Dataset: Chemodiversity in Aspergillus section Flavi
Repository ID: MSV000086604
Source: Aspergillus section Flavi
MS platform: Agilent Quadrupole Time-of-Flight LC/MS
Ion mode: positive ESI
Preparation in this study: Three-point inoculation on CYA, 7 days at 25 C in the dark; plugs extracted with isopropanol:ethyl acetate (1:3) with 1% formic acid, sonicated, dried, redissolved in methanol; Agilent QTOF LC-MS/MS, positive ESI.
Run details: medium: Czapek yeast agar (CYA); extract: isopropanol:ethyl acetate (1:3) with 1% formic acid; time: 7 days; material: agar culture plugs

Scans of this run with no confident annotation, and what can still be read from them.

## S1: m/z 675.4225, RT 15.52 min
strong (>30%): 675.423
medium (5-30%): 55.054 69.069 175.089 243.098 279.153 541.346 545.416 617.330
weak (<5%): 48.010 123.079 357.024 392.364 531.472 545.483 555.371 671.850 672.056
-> Fragments with one fitting formula: 69.069 C5H9+, 55.054 C4H7+. Formula: undetermined. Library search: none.

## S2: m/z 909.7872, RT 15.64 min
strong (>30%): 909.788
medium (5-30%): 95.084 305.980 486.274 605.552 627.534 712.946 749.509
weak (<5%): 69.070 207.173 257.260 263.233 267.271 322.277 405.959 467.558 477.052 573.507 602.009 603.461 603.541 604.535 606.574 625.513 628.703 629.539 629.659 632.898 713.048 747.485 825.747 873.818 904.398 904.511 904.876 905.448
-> Best ion formula, uncertain: C59H105O6+.

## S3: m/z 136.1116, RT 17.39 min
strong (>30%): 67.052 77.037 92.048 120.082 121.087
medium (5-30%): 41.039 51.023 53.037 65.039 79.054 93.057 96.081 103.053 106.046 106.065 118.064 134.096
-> The ion is C9H14N+. This scan alone may not settle the call.

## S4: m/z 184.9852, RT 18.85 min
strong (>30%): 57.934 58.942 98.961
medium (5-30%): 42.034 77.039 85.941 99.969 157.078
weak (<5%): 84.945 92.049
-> Likely inorganic or metal-containing ion.
